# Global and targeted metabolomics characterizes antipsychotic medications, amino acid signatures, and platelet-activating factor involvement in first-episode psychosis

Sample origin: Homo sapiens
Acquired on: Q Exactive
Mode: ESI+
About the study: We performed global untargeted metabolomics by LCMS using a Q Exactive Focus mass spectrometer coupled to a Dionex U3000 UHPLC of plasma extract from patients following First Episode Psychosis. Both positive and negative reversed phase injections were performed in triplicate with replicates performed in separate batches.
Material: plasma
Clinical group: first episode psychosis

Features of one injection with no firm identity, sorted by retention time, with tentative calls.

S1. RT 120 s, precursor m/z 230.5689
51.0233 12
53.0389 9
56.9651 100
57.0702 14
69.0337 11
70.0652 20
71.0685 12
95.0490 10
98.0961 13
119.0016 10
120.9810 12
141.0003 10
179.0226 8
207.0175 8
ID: No confident formula. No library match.

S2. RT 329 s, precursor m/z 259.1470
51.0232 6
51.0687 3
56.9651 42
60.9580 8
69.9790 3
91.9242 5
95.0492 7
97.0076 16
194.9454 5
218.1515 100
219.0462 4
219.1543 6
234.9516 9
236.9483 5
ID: Small ions: 95.0492 C6H7O+, 51.0232 C4H3+. No confident formula. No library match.

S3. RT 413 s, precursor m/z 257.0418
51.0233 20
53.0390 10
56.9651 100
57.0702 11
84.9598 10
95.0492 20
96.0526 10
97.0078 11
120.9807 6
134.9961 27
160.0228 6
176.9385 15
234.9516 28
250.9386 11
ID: Ion formula probably C9H14KO6+. Another ion of the same compound would help confirm this. Much of the strong signal is not assigned to this ion.

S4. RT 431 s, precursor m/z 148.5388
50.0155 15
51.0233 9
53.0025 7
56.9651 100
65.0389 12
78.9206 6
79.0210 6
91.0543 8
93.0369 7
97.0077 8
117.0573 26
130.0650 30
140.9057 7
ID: No confident formula. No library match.

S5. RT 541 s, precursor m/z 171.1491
50.0154 7
53.0027 8 C3HO+ (C6H18N2 lost)
55.0546 79 C4H7+ (C5H12N2O lost)
55.9347 15
56.9651 100
65.0386 10 C5H5+ (C4H14N2O lost)
69.0698 8 C5H9+ (C4H10N2O lost)
72.0444 85 C3H6NO+ (C6H13N lost)
83.0856 12 C6H11+ (C3H8N2O lost)
89.0710 52 C3H9N2O+ (C6H10 lost)
97.0077 10
106.9632 7
148.9769 9
171.1489 42 precursor
ID: C9H19N2O+; most likely C9H18N2O as [M+H]+. No structure assigned. (p = 0.92).
Candidates for C9H18N2O [M+H]+, with the chance of each: 3-Cyclohexyl-1,1-dimethylurea, CN(C)C(=O)NC1CCCCC1, p=30% | N,N,4,4,6-pentamethyl-5,6-dihydro-1,3-oxazin-2-amine, CC1CC(C)(C)N=C(N(C)C)O1, p=3% | other, p=67%

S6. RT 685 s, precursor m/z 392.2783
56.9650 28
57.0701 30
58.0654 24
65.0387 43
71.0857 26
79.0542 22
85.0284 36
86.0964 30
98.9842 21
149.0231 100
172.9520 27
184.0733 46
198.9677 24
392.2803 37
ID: Candidate ion formulas, none certain: C23H38NO4+, score 0.53. If C23H38NO4+: fragments: 149.0231 C8H5O3+, 86.0964 C5H12N+, 85.0284 C4H5O2+, 79.0542 C6H7+, 71.0857 C5H11+, 65.0387 C5H5+, 58.0654 C3H8N+, 57.0701 C4H9+. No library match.

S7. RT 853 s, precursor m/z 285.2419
51.9369 5
57.0338 12 C3H5O+
57.0701 81 C4H9+
59.9724 6
67.0543 8 C5H7+
71.0856 26 C5H11+
95.0858 25 C7H11+ (C10H22O3 lost)
101.1206 7
285.2420 100 precursor
ID: Ion formula C17H33O3+; adduct and structure open. A better scan would help confirm this. (p = 0.95)

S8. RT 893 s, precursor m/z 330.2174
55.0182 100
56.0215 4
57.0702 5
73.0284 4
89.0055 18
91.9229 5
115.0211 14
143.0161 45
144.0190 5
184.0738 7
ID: Small ions: 57.0702 C4H9+, 55.0182 C3H3O+. No confident formula. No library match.

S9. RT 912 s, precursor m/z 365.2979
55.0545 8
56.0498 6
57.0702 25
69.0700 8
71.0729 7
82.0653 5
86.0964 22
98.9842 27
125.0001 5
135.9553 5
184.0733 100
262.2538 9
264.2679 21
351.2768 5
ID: Small ions: 86.0964 C5H12N+, 69.0700 C5H9+, 57.0702 C4H9+, 56.0498 C3H6N+, 55.0545 C4H7+. No confident formula. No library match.
